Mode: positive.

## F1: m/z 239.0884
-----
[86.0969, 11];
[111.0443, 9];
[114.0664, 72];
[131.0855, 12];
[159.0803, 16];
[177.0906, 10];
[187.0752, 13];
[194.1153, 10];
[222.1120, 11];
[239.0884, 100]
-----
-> Small ions: 114.0664 C4H8N3O+, 111.0443 C6H7O2+. No confident formula. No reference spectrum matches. RT = 1.9 min

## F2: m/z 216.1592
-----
[93.0702, 7] C7H9+;
[102.0552, 100] C4H8NO2+;
[135.0803, 7] C9H11O+ loss of C2H11NO2;
[153.1271, 6] C10H17O+ loss of CH5NO2;
[158.1537, 8] C9H20NO+ loss of C2H2O2;
[180.1380, 21] C11H18NO+ loss of 2 H2O;
[198.1485, 61] C11H20NO2+ loss of H2O;
[199.0962, 7];
[199.1518, 10];
[216.1590, 43] C11H22NO3+ precursor
-----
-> Composition C11H22NO3+; not identified further. This scan alone may not settle the call. RT = 1.9 min

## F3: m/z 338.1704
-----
[110.0715, 8] C5H8N3+;
[114.0664, 13] C4H8N3O+;
[156.0766, 6] C6H10N3O2+;
[222.0872, 4] C10H12N3O3+;
[264.1703, 8] C14H22N3O2+ loss of C2H2O3;
[292.1652, 8] C15H22N3O3+ loss of CH2O2;
[302.1486, 3];
[320.1598, 30] C16H22N3O4+ loss of H2O;
[321.1623, 6];
[338.1703, 100] C16H24N3O5+ precursor
-----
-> Best ion formula, uncertain: C16H24N3O5+. This spectrum alone may not be enough to confirm it. RT = 1.9 min

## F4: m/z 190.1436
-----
[84.0449, 69] C4H6NO+;
[84.0813, 100] C5H10N+;
[105.0701, 45] C8H9+ loss of CH11NO3;
[129.1151, 48];
[130.1229, 42] C7H16NO+ loss of C2H4O2;
[139.9821, 49];
[162.0548, 65];
[167.9769, 88];
[173.0709, 51];
[190.1444, 53] C9H20NO3+ precursor
-----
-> Ion C9H20NO3+, likely [M+H]+ of C9H19NO3; structure open. RT = 1.9 min

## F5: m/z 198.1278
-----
[79.0547, 7] C6H7+;
[93.0703, 19] C7H9+;
[95.0607, 15];
[105.0701, 100] C8H9+ loss of C6H7N;
[106.0734, 10];
[107.0857, 9] C8H11+ loss of C6H5N;
[135.0804, 17];
[151.1228, 15];
[163.0751, 8];
[198.1277, 91] C14H16N+ precursor
-----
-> Ion C14H16N+, likely [M]+ of C14H16N; structure open. RT = 1.9 min.
Ranked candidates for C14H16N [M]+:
- 4-methyl-1-[(3-methylphenyl)methyl]pyridin-1-ium, Cc1cc[n+](Cc2cccc(C)c2)cc1 (0.07)
- 3-methyl-1-[(3-methylphenyl)methyl]pyridin-1-ium, Cc1cccc(C[n+]2cccc(C)c2)c1 (0.05)
- none of these (0.88)

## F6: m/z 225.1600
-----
[114.0664, 17];
[139.1228, 4] C8H15N2+ loss of C4H6O2;
[161.0958, 2] C11H13O+ loss of CH8N2O;
[164.0703, 2];
[179.1540, 4] C11H19N2+ loss of CH2O2;
[180.1134, 3];
[194.1286, 5];
[207.1491, 48] C12H19N2O+ loss of H2O;
[208.1441, 16];
[225.1595, 100] C12H21N2O2+ precursor
-----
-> Ion C12H21N2O2+, likely [M+H]+ of C12H20N2O2; structure open. This scan alone may not settle the call. RT = 1.9 min.
Ranked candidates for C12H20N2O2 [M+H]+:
- 8-(1-methylimidazol-2-yl)octanoic acid, Cn1ccnc1CCCCCCCC(=O)O (0.14)
- none of these (0.86)

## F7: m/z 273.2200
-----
[86.0969, 88] C5H12N+;
[88.0397, 11] C3H6NO2+;
[170.1173, 9] C9H16NO2+;
[210.1486, 8] C12H20NO2+ loss of C2H9NO;
[228.1592, 12] C12H22NO3+ loss of C2H7N;
[237.1958, 20] C14H25N2O+ loss of 2 H2O;
[238.1795, 9] C14H24NO2+ loss of H2O + NH3;
[255.2063, 11] C14H27N2O2+ loss of H2O;
[256.1901, 8] C14H26NO3+ loss of NH3;
[273.2167, 100] C14H29N2O3+ precursor
-----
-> Ion C14H29N2O3+, likely [M+H]+ of C14H28N2O3; structure open. RT = 1.9 min

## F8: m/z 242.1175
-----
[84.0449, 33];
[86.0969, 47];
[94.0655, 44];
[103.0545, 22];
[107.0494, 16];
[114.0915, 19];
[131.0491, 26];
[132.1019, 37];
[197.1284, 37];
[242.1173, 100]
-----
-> Best ion formula, uncertain: C15H16NO2+. RT = 1.9 min

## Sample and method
Source given for the study: Homo sapiens
Mass spectrometer: Q Exactive
Preparation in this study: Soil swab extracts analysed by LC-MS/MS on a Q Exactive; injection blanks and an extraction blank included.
Health: post rupture
Time: 14 days since placement
Treatment: corpse decomposition
Material: soil beneath corpse left hip
Setting: pine forest
Study: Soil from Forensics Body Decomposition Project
